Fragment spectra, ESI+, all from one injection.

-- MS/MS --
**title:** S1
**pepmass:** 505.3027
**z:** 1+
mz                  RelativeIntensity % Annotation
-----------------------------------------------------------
229.1548            100                 C11H21N2O3+
70.0655             70                  C4H8N+
86.0966             20                  C5H12N+
136.0764            19                  C8H10NO+
91.9113             16
72.0811             10                  C4H10N+
230.1581            9
91.9140             7
412.8623            6
190.8487            6
399.7319            5
222.9249            5
174.1613            5                   C8H20N3O+
71.0946             5
-> [M+H]+ of C26H40N4O6; a weak lead is CCC(C)C(NC(=O)C1CCCN1C(=O)C(NC(=O)C(N)Cc1ccc(O)cc1)C(C)CC)C(=O)O or something close to it. (p = 0.52). Retention time: 4.7 min.

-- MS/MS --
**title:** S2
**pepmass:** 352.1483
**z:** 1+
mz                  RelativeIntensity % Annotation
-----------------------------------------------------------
352.1483            100                 C14H23N3NaO6+ (precursor)
142.0480            71                  C4H9NNaO3+
290.1482            23                  C13H21N3NaO3+ (loss of CH2O3)
72.0811             21                  C4H10N+
320.1474            7
252.1045            7
233.0900            7                   C10H14N2NaO3+
288.2108            6
325.6840            5
307.7927            5
85.0758             5                   C4H9N2+
70.0655             5                   C4H8N+
84.0809             5                   C5H10N+
294.1184            5
-> Ion C14H23N3NaO6+, likely [M+Na]+ of C14H23N3O6; structure open. This scan alone may not settle the call. (p = 0.91). Retention time: 1.8 min.
Ranked candidates for C14H23N3O6 [M+Na]+: CC(C)C(NC(=O)C1CCC(=O)N1)C(=O)NC(C(=O)O)C(C)O (in silico), p=0.10; none of these, p=0.90

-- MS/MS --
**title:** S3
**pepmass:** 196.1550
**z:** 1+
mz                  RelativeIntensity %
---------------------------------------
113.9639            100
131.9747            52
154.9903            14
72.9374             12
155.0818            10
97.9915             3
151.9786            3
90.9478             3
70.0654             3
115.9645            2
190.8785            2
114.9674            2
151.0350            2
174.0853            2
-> Likely inorganic or metal-containing ion. (p = 0.80). Retention time: 1.0 min.

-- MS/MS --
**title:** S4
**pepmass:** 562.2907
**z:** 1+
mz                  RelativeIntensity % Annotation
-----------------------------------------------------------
70.0655             100                 C4H8N+
183.1499            46                  C10H19N2O+
86.0965             29                  C5H12N+
91.9121             22
211.1447            13                  C11H19N2O2+
330.2029            13                  C15H28N3O5+
157.0976            10                  C7H13N2O2+
215.1399            10                  C10H19N2O3+
110.0715            8                   C5H8N3+
129.1026            8                   C6H13N2O+
541.0902            7
330.2484            7
274.6956            7
163.0671            6
-> Ion C24H44N5O8S+, likely [M+H]+ of C24H43N5O8S; structure open. (p = 0.83). Retention time: 3.5 min.

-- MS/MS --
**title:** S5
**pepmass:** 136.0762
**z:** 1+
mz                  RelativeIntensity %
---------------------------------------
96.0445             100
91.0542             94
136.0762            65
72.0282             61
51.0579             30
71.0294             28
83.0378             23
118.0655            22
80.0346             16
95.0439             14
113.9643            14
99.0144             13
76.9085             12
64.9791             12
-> Composition C8H10NO+; not identified further. May be an in-source fragment. Retention time: 1.7 min.

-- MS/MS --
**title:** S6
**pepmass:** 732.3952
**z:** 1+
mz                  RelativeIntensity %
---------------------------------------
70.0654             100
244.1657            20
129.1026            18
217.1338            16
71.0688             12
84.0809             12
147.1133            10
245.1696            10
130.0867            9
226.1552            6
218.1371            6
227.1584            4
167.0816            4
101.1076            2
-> Small ions: 147.1133 C6H15N2O2+, 130.0867 C6H12NO2+, 129.1026 C6H13N2O+, 84.0809 C5H10N+, 70.0654 C4H8N+. Formula: undetermined. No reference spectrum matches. Retention time: 4.2 min.

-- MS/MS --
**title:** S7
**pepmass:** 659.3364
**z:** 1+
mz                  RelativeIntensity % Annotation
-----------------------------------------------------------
72.0811             100                 C4H10N+
86.0965             33                  C5H12N+
243.1088            33
132.0771            29                  C4H10N3O2+
87.0554             24                  C3H7N2O+
258.1084            24                  C10H16N3O5+
129.1026            20                  C6H13N2O+
226.0829            20                  C9H12N3O4+
171.1130            18                  C8H15N2O2+
259.0925            13                  C10H15N2O6+
276.1191            12                  C10H18N3O6+
157.0973            11                  C7H13N2O2+
355.1248            10
84.0445             10                  C4H6NO+
-> Ion C27H47N8O11+, likely [M+H]+ of C27H46N8O11; structure open. (p = 0.77). Retention time: 2.7 min.

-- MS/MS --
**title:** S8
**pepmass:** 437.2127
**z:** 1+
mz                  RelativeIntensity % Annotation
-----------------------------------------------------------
203.1035            100
156.0770            60                  C6H10N3O2+
70.0655             59                  C4H8N+
110.0716            41                  C5H8N3+
136.0763            22                  C8H10NO+
86.0966             20                  C5H12N+
437.2152            20                  C19H29N6O6+ (precursor)
207.1134            10                  C11H15N2O2+
204.1070            8
157.0803            4
-> Ion C19H29N6O6+, likely [M+H-H2O]+ of C19H30N6O7; structure open. This scan alone may not settle the call. (p = 0.72). Retention time: 1.5 min.
Ranked candidates for C19H30N6O7 [M+H-H2O]+: CCC(C)C(NC(=O)CNC(=O)C(N)CCC(=O)O)C(=O)NC(Cc1cnc[nH]1)C(=O)O (in silico), p=0.10; none of these, p=0.90

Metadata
Species: Staphylococcus aureus
Mass spectrometer: Q Exactive
Preparation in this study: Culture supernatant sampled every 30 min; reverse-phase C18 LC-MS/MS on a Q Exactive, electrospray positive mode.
Sample metadata: medium: cation-adjusted Mueller-Hinton broth; method: C18 reverse phase, positive ESI, Q Exactive; material: culture supernatant; strain: USA300; time: 90 min
Study: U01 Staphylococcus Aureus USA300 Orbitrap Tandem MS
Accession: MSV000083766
